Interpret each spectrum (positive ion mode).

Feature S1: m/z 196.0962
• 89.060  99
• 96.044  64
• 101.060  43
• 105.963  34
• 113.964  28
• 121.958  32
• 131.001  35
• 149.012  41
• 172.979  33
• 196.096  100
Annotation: Tentative composition C10H14NO3+. tR 0.8 min.

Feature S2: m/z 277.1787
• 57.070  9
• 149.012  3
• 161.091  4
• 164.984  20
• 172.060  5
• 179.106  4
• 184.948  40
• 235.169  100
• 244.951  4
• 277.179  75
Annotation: Tentative composition C17H25O3+. This scan alone may not settle the call. Confidence 0.78. tR 0.8 min.
Peak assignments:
  277.179 = precursor
  235.169 = C15H23O2+ loss of C2H2O
  179.106 = C11H15O2+ loss of C6H10O
  57.070 = C4H9+

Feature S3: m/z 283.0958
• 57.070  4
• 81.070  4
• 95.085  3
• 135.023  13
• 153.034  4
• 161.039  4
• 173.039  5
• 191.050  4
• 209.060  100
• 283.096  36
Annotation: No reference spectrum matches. Tentative formulas, best first: C17H15O4+ 0.87. tR 0.9 min.

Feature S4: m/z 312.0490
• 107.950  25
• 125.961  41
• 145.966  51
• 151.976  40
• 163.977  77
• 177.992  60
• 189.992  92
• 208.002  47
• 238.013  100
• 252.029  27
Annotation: Probably not a sample metabolite as such: iron adduct ion, FeC9H20O8+. Confidence 0.84. tR 0.9 min.

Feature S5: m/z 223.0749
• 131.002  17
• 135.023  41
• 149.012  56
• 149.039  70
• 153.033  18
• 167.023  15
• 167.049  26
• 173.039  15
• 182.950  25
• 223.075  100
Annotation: Tentative composition C10H16NaO2S+. Another ion of the same compound would help confirm this. Confidence 0.71. tR 0.9 min.
Peak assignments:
  223.075 = precursor
  167.049 = C7H12NaOS+ loss of C3H4O
  149.039 = C7H10NaS+ loss of C3H6O2
  135.023 = C6H8NaS+ loss of C4H8O2

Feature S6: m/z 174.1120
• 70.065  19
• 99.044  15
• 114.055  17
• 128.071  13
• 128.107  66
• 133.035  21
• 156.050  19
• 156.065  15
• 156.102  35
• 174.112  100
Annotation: Ion C8H16NO3+, likely [M+H]+ of C8H15NO3; structure open. Likely class: Carboxylic acids and derivatives. Confidence 0.87. tR 0.9 min.
Peak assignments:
  174.112 = precursor
  156.102 = C8H14NO2+ loss of H2O
  128.107 = C7H14NO+ loss of CH2O2
  128.071 = C6H10NO2+ loss of C2H6O
  114.055 = C5H8NO2+ loss of C3H8O
  99.044 = C5H7O2+ loss of C3H9NO
  70.065 = C4H8N+

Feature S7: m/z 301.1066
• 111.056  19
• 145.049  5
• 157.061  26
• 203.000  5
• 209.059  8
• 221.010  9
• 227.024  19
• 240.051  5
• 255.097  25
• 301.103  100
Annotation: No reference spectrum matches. No confident formula. Low-mass fragments fit 157.061 C6H9N2O3+, 111.056 C5H7N2O+. tR 0.9 min.

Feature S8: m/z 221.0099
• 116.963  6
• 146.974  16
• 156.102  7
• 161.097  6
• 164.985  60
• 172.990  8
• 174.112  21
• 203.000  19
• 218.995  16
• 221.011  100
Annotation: Probably not a sample metabolite as such: iron adduct ion, FeC6H13O5+. Confidence 0.71. tR 0.9 min.

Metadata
Source: Equus quagga boehmi
Mass spectrometer: Q Exactive
Preparation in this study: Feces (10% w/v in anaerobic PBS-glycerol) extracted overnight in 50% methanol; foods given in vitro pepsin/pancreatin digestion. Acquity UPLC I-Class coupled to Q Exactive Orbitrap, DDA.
Extract: 50% methanol
Material: feces
Method: LC-MS/MS, Q Exactive, DDA
Study: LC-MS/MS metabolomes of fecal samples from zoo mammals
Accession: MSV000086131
